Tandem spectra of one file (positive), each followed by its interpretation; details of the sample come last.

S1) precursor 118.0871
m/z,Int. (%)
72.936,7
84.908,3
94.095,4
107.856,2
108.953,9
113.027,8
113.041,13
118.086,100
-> Tentative composition C5H12NO2+. It comes off at 11.6 min.

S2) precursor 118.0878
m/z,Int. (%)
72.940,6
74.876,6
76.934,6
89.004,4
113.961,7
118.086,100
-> Tentative composition C5H12NO2+. It comes off at 11.3 min.

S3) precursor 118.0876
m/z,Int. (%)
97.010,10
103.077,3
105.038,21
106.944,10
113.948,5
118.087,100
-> Tentative composition C5H12NO2+. It comes off at 11.5 min.

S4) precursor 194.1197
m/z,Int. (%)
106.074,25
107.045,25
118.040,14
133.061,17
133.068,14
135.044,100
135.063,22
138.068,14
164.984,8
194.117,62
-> Tentative composition C11H16NO2+. Estimated probability 0.88. It comes off at 12.3 min.

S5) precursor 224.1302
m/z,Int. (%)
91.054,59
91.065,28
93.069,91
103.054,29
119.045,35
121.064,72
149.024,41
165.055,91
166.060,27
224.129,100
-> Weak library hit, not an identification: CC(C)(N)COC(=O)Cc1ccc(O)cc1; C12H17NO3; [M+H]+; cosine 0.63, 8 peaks. Ranked ion formulas (unconfirmed): C12H18NO3+ (47% of fragment height). Precursor loses C3H9N to 165.055. It comes off at 11.4 min.

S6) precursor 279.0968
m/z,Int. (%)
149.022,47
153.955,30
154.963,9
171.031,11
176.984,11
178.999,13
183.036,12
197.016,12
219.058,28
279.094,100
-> No annotation. It comes off at 11.2 min.

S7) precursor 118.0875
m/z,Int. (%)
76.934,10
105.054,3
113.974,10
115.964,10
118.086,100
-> Tentative composition C5H12NO2+. It comes off at 11.2 min.

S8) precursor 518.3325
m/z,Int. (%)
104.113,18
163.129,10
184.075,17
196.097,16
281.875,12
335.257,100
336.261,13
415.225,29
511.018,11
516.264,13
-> Tentative composition C26H49NO7P+. Another ion of the same compound would help confirm this. Estimated probability 0.57. It comes off at 12.1 min.

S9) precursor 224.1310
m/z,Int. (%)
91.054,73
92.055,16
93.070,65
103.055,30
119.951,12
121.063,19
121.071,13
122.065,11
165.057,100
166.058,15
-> Composition C12H18NO3+; not identified further. This scan alone may not settle the call. It comes off at 12.1 min.

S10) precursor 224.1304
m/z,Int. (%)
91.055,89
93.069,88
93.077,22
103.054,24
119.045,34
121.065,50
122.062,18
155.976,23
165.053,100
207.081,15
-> Ranked ion formulas (unconfirmed): C12H18NO3+ (56% of fragment height). The first would be C12H17NO3 as [M+H]+. If C12H18NO3+: fragment formulas: 165.053 C9H9O3+, 122.062 C7H8NO+, 121.065 C8H9O+, 103.054 C8H7+, 93.069 C7H9+, 91.055 C7H7+. Precursor loses C3H9N to 165.053. It comes off at 11.4 min.

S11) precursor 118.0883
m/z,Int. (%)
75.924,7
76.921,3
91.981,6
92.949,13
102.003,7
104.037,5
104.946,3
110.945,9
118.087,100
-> Tentative composition C5H12NO2+. This scan alone may not settle the call. It comes off at 11.7 min.

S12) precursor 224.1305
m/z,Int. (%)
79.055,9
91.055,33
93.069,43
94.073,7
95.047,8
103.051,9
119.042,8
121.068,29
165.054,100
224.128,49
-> Composition C12H18NO3+; not identified further. This scan alone may not settle the call. Estimated probability 0.97. It comes off at 11.7 min.

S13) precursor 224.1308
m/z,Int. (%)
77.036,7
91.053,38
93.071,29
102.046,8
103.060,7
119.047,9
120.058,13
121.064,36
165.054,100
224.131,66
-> Ranked ion formulas (unconfirmed): C12H18NO3+ (53% of fragment height). The first would be C12H17NO3 as [M+H]+. Precursor loses C3H9N to 165.054. Small ions: 93.071 C7H9+. It comes off at 11.3 min.

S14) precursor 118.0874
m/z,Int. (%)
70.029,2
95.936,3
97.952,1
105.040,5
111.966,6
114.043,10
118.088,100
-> Tentative composition C5H12NO2+. This scan alone may not settle the call. It comes off at 11.3 min.

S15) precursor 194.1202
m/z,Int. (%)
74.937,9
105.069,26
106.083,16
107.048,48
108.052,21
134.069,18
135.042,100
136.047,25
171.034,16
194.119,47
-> Peaks explained: 107.048 C7H7O+, 105.069 C8H9+. Tentative composition C11H16NO2+. Some main peaks are unassigned, so the spectrum may be mixed. It comes off at 11.6 min.

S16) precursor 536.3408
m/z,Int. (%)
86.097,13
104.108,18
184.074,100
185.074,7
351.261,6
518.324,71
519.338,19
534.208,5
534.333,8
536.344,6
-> Fragments: 518.324 C26H49NO7P+, 104.108 C5H14NO+, 86.097 C5H12N+. Likely formula C26H50NO8P ([M+H]+, ion C26H51NO8P+). Class: Glycerophospholipids. Estimated probability 0.77. It comes off at 12.1 min.

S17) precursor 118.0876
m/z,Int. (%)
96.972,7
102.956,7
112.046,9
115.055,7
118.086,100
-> Tentative composition C5H12NO2+. It comes off at 10.9 min.

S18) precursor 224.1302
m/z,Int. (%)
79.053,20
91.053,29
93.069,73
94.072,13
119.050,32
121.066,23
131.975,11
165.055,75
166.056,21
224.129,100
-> Peaks explained: 165.055 C9H9O3+, 121.066 C8H9O+, 119.050 C8H7O+, 93.069 C7H9+, 91.053 C7H7+, 79.053 C6H7+. Tentative composition C12H18NO3+. Estimated probability 0.89. It comes off at 12.0 min.

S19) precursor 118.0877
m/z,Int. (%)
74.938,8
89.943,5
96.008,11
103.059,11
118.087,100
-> Tentative composition C5H12NO2+. It comes off at 11.9 min.

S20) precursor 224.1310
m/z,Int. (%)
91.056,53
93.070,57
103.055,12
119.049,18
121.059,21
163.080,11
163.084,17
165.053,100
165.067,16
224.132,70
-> Ranked ion formulas (unconfirmed): C12H18NO3+ (52% of fragment height). The first would be C12H17NO3 as [M+H]+. If C12H18NO3+: assigned ions: 165.053 C9H9O3+, 93.070 C7H9+. It comes off at 11.5 min.

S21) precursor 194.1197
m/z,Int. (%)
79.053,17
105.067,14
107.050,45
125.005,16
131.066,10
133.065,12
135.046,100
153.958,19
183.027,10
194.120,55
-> Ranked ion formulas (unconfirmed): C11H16NO2+ (44% of fragment height). Precursor loses C3H9N to 135.046. It comes off at 11.3 min.

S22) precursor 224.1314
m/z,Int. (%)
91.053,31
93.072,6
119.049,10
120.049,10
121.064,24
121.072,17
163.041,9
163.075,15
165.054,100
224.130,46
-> Fragment formulas: 165.054 C9H9O3+, 163.075 C10H11O2+, 121.064 C8H9O+, 91.053 C7H7+. Tentative composition C12H18NO3+. Estimated probability 0.65. It comes off at 11.8 min.

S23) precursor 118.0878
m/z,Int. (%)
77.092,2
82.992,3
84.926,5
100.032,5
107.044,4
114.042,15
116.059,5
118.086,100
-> Tentative composition C5H12NO2+. It comes off at 11.8 min.

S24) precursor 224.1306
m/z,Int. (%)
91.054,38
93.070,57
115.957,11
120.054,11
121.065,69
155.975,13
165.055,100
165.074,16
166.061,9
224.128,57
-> Fragments: 165.055 C9H9O3+, 121.065 C8H9O+, 93.070 C7H9+, 91.054 C7H7+. Tentative composition C12H18NO3+. Estimated probability 0.84. It comes off at 11.2 min.

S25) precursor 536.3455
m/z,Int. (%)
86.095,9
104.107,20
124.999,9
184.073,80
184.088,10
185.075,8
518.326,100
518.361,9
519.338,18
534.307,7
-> Main product ions: 518.326 C26H49NO7P+, 184.073 C5H15NO4P+, 104.107 C5H14NO+. Likely formula C26H50NO8P ([M+H]+, ion C26H51NO8P+). Class: Glycerophospholipids. Estimated probability 0.79. It comes off at 12.2 min.

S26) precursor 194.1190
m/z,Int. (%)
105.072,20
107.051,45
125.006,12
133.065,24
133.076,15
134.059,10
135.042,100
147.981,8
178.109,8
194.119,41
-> Fragments: 135.042 C8H7O2+, 133.065 C9H9O+, 107.051 C7H7O+. Likely formula C11H15NO2 ([M+H]+, ion C11H16NO2+). Estimated probability 0.82. It comes off at 11.8 min.

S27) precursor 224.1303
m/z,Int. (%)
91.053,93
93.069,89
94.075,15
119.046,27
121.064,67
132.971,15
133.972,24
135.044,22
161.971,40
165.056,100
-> Ranked ion formulas (unconfirmed): C12H18NO3+ (52% of fragment height). The first would be C12H17NO3 as [M+H]+. If C12H18NO3+: peaks explained: 165.056 C9H9O3+, 121.064 C8H9O+, 93.069 C7H9+, 91.053 C7H7+. Precursor loses C3H9N to 165.056. It comes off at 12.3 min.

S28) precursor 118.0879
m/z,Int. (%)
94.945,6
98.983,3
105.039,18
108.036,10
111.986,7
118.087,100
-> Tentative composition C5H12NO2+. It comes off at 11.0 min.

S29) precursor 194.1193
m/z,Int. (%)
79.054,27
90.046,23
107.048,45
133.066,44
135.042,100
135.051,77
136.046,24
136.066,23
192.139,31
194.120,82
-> Main product ions: 133.066 C9H9O+, 107.048 C7H7O+, 79.054 C6H7+. Likely formula C11H15NO2 ([M+H]+, ion C11H16NO2+). Some main peaks are unassigned, so the spectrum may be mixed. It comes off at 11.0 min.

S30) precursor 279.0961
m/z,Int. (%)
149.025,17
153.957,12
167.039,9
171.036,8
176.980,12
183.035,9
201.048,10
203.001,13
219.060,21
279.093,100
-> Tentative composition C18H16OP+. This scan alone may not settle the call. It comes off at 12.2 min.
